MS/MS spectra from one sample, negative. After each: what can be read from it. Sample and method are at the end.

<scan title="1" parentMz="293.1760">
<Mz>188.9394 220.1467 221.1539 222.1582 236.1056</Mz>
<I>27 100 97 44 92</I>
<annotation>"" "C14H20O2-•" "C14H21O2- (loss of C3H4O2)" "" "C13H16O4-•"</annotation>
</scan>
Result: [M-H]- of C17H26O4; a weak lead is CC(C)(C)C1=CC(O)(CCC(=O)O)C=C(C(C)(C)C)C1=O or something close to it. Confidence 0.50. Elutes at 322 s.
Possible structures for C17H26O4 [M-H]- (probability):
  CC(C)(C)C1=CC(O)(CCC(=O)O)C=C(C(C)(C)C)C1=O, p=0.43
  2-(3,5-ditert-butyl-4-hydroxyphenoxy)propanoic acid, CC(Oc1cc(C(C)(C)C)c(O)c(C(C)(C)C)c1)C(=O)O, p=0.10
  other, p=0.47

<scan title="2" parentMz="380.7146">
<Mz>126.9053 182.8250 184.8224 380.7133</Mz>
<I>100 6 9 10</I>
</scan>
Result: Reads as inorganic or metal-containing ion. A better scan would help confirm this. Confidence 0.78. Elutes at 33 s.

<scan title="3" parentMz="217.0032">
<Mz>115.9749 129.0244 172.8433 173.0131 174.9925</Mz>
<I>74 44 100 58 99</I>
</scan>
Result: Reads as inorganic or metal-containing ion. A better scan would help confirm this. Confidence 0.78. Elutes at 49 s.

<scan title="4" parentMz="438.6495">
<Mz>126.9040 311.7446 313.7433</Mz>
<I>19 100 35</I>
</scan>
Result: Reads as inorganic or metal-containing ion. A better scan would help confirm this. Confidence 0.78. Elutes at 46 s.

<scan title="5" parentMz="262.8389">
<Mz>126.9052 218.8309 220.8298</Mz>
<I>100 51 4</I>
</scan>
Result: Reads as inorganic or metal-containing ion. Confidence 0.80. Elutes at 33 s.

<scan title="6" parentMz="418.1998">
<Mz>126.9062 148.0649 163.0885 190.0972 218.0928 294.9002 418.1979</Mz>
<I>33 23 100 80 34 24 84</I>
<annotation>"" "C8H8N2O-•" "C9H11N2O-" "C8H10N6-•" "C11H12N3O2-" "" "precursor"</annotation>
</scan>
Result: Likely formula C22H25N7O2 ([M-H]-, ion C22H24N7O2-). A better scan would help confirm this. Confidence 0.71. Elutes at 321 s.
Possible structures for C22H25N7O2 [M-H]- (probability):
  Cn1cc(-c2[nH]c3cc(NC(=O)C(N)C4CCCCC4)cc4c3c2C=NNC4=O)cn1, p=0.28
  other, p=0.72

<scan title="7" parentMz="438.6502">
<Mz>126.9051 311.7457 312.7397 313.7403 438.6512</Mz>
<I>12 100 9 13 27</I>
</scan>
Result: Reads as inorganic or metal-containing ion. A better scan would help confirm this. Confidence 0.78. Elutes at 38 s.

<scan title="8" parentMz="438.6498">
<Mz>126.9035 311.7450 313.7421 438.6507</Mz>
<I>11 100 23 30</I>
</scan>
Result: Reads as inorganic or metal-containing ion. A better scan would help confirm this. Confidence 0.78. Elutes at 40 s.

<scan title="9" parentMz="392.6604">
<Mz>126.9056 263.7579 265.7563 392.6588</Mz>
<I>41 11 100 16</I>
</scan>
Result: Reads as inorganic or metal-containing ion. Confidence 0.80. Elutes at 40 s.

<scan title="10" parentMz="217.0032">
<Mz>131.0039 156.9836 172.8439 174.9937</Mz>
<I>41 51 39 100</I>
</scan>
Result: Reads as inorganic or metal-containing ion. A better scan would help confirm this. Confidence 0.78. Elutes at 46 s.

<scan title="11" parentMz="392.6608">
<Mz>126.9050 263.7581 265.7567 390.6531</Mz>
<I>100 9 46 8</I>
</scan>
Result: Reads as inorganic or metal-containing ion. Confidence 0.80. Elutes at 37 s.

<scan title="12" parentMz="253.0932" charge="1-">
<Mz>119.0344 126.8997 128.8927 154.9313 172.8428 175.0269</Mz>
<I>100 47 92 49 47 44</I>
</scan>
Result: Likely formula C9H18O8 ([M-H]-, ion C9H17O8-). Some main peaks are unassigned, so the spectrum may be mixed. Elutes at 29 s.

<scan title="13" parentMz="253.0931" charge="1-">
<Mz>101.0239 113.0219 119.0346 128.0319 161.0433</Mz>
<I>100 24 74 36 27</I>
<annotation>"C4H5O3- (loss of C5H12O5)" "" "C4H7O4- (loss of C5H10O4)" "" ""</annotation>
</scan>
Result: [M-H]- of C9H18O8; a weak lead is OCC(O)COC1OC(CO)C(O)C(O)C1O or something close to it. Confidence 0.52. Elutes at 27 s.
Possible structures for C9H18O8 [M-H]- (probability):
  OCC(O)COC1OC(CO)C(O)C(O)C1O, p=0.38
  2-(alpha-galactosyl)glycerol, OCC(CO)OC1OC(CO)C(O)C(O)C1O, p=0.28
  Calditol, OCC(O)COC1C(O)C(O)C(O)C1(O)CO, p=0.07
  other, p=0.27

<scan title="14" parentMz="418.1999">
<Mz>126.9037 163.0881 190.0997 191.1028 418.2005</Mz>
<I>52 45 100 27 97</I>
<annotation>"" "C9H11N2O-" "C12H14O2-•" "" "precursor"</annotation>
</scan>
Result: Likely formula C22H25N7O2 ([M-H]-, ion C22H24N7O2-). A better scan would help confirm this. Confidence 0.71. Elutes at 322 s.
Possible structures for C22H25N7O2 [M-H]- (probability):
  Cn1cc(-c2[nH]c3cc(NC(=O)C(N)C4CCCCC4)cc4c3c2C=NNC4=O)cn1, p=0.28
  other, p=0.72

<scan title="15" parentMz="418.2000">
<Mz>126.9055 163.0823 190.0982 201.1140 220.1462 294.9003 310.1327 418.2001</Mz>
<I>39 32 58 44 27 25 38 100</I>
<annotation>"" "" "C10H12N3O-" "C11H13N4-" "C12H18N3O- (loss of C10H6N4O)" "" "" "precursor"</annotation>
</scan>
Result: Likely formula C22H25N7O2 ([M-H]-, ion C22H24N7O2-). A better scan would help confirm this. Confidence 0.71. Elutes at 319 s.
Possible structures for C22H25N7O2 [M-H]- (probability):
  Cn1cc(-c2[nH]c3cc(NC(=O)C(N)C4CCCCC4)cc4c3c2C=NNC4=O)cn1, p=0.28
  other, p=0.72

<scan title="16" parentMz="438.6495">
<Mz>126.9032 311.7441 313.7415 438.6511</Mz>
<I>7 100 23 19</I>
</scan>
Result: Reads as inorganic or metal-containing ion. A better scan would help confirm this. Confidence 0.78. Elutes at 41 s.

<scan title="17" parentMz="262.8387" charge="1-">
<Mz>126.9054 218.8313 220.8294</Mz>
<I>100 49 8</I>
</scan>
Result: Reads as inorganic or metal-containing ion. Confidence 0.80. Elutes at 29 s.

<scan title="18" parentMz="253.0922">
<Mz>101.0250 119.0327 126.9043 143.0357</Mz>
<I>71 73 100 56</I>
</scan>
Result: Composition C9H17O8-; not identified further. Some main peaks are unassigned, so the spectrum may be mixed. Elutes at 35 s.

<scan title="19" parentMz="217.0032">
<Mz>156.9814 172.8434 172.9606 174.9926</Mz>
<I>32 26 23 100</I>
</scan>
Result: Reads as inorganic or metal-containing ion. A better scan would help confirm this. Confidence 0.78. Elutes at 52 s.

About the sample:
Sample origin: Asparagopsis taxiformis
Mass spectrometer: Bruker timsTOF
Time: Spring
Material: gametophyte thalli
Sampling year: 2022
Sample metadata: sample source: sample; temp: 18
Dataset: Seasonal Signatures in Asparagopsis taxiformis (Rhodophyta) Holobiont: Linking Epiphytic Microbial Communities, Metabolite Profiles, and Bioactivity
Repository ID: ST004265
